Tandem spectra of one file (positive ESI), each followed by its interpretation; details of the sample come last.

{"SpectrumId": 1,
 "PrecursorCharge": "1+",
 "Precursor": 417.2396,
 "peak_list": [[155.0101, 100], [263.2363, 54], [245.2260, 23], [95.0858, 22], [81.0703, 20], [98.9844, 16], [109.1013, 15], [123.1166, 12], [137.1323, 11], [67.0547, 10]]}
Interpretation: Main product ions: 263.2363 C18H31O+, 245.2260 C18H29+, 155.0101 C3H8O5P+. Best ion formula, uncertain: C21H38O6P+. Estimated probability 0.64. Elutes at 392 s.
Chance of each structure for C21H37O6P [M+H]+: 0.41 CPA(18:2(9Z,12Z)/0:0), CCCCCC=CCC=CCCCCCCCC(=O)OCC1COP(=O)(O)O1 | 0.59 none of these

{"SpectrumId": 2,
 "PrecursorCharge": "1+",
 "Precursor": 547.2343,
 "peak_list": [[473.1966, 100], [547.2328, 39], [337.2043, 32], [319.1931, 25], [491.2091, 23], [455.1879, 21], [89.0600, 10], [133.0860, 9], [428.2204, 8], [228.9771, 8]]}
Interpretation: Low-mass fragments fit 133.0860 C6H13O3+, 89.0600 C4H9O2+. Tentative formulas, best first: C27H40NaO8S+ (score 0.08, explains 89%). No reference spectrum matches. Elutes at 416 s.

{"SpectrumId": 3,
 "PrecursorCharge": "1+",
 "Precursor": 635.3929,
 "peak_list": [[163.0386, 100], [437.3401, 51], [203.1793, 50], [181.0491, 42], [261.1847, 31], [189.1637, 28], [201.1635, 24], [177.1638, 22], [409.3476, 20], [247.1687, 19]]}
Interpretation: Peaks explained: 437.3401 C30H45O2+, 203.1793 C15H23+, 163.0386 C9H7O3+. Tentatively CC1(C)CCC2(C(=O)O)CCC3(C)C(=CCC4C5(C)CC(O)C(OC(=O)C=Cc6ccc(O)c(O)c6)C(C)(C)C5CCC43C)C2C1 or a related isomer (C39H54O7, [M+H]+). Estimated probability 0.50. Elutes at 499 s.

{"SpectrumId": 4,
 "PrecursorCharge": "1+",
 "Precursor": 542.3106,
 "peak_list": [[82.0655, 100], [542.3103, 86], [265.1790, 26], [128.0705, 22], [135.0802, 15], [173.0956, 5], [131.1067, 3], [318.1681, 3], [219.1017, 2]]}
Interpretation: Low-mass fragments fit 135.0802 C9H11O+, 128.0705 C6H10NO2+. No formula scored well. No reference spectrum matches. Elutes at 389 s.

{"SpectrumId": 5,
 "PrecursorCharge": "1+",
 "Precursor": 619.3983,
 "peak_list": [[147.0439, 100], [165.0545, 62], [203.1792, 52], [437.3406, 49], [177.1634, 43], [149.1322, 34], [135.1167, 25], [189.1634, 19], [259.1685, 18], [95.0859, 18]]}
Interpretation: Assigned ions: 437.3406 C30H45O2+, 203.1792 C15H23+, 165.0545 C9H9O3+, 147.0439 C9H7O2+. Tentatively 3-O-cis-Coumaroylmaslinic acid, CC1(C)CCC2(C(=O)O)CCC3(C)C(=CCC4C5(C)CC(O)C(OC(=O)C=Cc6ccc(O)cc6)C(C)(C)C5CCC43C)C2C1 or a related isomer (C39H54O6, [M+H]+). Likely class: Prenol lipids. Estimated probability 0.52. Elutes at 505 s.
Chance of each structure for C39H54O6 [M+H]+: 0.17 3-O-cis-Coumaroylmaslinic acid, CC1(C)CCC2(C(=O)O)CCC3(C)C(=CCC4C5(C)CC(O)C(OC(=O)C=Cc6ccc(O)cc6)C(C)(C)C5CCC43C)C2C1 | 0.09 CC1CCC2(C(=O)O)CCC3(C)C(=CCC4C5(C)CC(O)C(OC(=O)C=Cc6ccc(O)cc6)C(C)(C)C5CCC43C)C2C1C | 0.74 none of these

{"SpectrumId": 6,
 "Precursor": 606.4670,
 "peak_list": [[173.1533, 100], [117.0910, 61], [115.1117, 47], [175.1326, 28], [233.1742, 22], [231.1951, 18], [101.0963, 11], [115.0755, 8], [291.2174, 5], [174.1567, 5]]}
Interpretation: Low-mass fragments fit 173.1533 C10H21O2+, 117.0910 C6H13O2+, 115.1117 C7H15O+, 115.0755 C6H11O2+, 101.0963 C6H13O+. No formula scored well. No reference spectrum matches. Elutes at 473 s.

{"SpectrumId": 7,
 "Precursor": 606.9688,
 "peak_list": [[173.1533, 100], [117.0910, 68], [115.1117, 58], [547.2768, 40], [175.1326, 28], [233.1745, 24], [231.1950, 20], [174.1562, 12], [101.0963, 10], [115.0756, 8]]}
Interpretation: Low-mass fragments fit 173.1533 C10H21O2+, 117.0910 C6H13O2+, 115.1117 C7H15O+, 115.0756 C6H11O2+, 101.0963 C6H13O+. No formula scored well. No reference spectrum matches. Elutes at 475 s.

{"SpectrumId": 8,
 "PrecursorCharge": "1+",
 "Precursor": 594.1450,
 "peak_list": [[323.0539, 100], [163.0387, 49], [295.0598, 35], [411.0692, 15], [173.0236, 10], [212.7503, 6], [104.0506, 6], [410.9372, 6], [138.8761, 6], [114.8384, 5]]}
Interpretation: Main product ions: 323.0539 C18H11O6+, 295.0598 C17H11O5+, 163.0387 C9H7O3+. Best ion formula, uncertain: C26H28NO15+. Estimated probability 0.83. Elutes at 326 s.

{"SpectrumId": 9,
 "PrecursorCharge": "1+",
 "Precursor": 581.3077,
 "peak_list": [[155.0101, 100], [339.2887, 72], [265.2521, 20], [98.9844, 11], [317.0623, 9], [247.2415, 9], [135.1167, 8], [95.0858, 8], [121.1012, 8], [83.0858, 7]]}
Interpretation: Tentatively the lipid LPI 18:1 (C27H51O12P, [M+H-H2O]+). Estimated probability 0.55. Elutes at 434 s.

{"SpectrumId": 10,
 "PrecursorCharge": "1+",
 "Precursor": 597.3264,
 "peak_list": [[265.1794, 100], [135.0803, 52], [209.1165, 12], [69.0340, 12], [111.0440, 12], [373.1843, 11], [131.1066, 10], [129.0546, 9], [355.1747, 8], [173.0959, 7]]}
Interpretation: Tentative formulas, best first: C31H49O11+ (score 0.67, explains 61%). Top candidate: [M+H]+ of C31H48O11. Assuming C31H49O11+: fragment formulas: 265.1794 C16H25O3+, 209.1165 C12H17O3+, 135.0803 C9H11O+, 69.0340 C4H5O+. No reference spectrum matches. Elutes at 410 s.

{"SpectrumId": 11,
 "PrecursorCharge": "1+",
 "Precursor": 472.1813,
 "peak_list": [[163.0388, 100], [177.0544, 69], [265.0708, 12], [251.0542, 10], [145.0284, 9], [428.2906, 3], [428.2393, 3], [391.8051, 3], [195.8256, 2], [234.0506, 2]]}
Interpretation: Tentative formulas, best first: C21H30NO11+ (score 0.49, explains 77%). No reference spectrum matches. Elutes at 379 s.

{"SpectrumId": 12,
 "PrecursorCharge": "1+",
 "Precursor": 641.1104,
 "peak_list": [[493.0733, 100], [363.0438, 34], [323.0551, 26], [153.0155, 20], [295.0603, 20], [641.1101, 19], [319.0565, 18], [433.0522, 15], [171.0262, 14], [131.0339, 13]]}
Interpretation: Best ion formula, uncertain: C28H26NaO16+. Another ion of the same compound would help confirm this. Estimated probability 0.65. Elutes at 331 s.

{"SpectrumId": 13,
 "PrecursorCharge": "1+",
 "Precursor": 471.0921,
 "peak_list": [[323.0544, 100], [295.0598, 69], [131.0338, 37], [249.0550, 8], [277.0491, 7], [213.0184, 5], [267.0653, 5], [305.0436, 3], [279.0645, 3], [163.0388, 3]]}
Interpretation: Precursor loses C6H8O6 to 295.0598. Peaks explained: 323.0544 C18H11O6+, 295.0598 C17H11O5+. Best ion formula, uncertain: C23H19O11+. Estimated probability 0.60. Elutes at 331 s.

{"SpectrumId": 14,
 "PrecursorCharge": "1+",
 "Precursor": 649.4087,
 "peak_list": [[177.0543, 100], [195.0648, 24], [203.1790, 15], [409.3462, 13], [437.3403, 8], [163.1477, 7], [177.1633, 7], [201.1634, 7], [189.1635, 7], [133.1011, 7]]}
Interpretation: Tentatively Eucalyptolic acid, COc1cc(C=CC(=O)OC2C(O)CC3(C)C(CCC4(C)C3CC=C3C5CC(C)(C)CCC5(C(=O)O)CCC34C)C2(C)C)ccc1O or a related isomer (C40H56O7, [M+H]+). Likely class: Prenol lipids. Estimated probability 0.52. Elutes at 502 s.

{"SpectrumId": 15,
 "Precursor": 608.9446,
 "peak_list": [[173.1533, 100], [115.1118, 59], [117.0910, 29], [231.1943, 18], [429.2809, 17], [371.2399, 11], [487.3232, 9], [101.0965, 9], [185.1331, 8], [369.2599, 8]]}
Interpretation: Low-mass fragments fit 173.1533 C10H21O2+, 117.0910 C6H13O2+, 115.1118 C7H15O+. No formula scored well. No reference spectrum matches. Elutes at 491 s.

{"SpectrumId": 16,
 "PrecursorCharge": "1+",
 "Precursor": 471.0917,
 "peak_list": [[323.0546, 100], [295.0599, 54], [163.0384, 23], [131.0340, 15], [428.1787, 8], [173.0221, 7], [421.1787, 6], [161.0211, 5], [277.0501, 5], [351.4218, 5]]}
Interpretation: Precursor loses C6H8O6 to 295.0599. Assigned ions: 323.0546 C18H11O6+, 295.0599 C17H11O5+, 163.0384 C9H7O3+. Best ion formula, uncertain: C23H19O11+. Estimated probability 0.60. Elutes at 361 s.

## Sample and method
Organism: Rhaphiolepis umbellata
Instrument: Orbitrap Fusion
Material: stem
Setting: botanical garden, adult live plants
Study: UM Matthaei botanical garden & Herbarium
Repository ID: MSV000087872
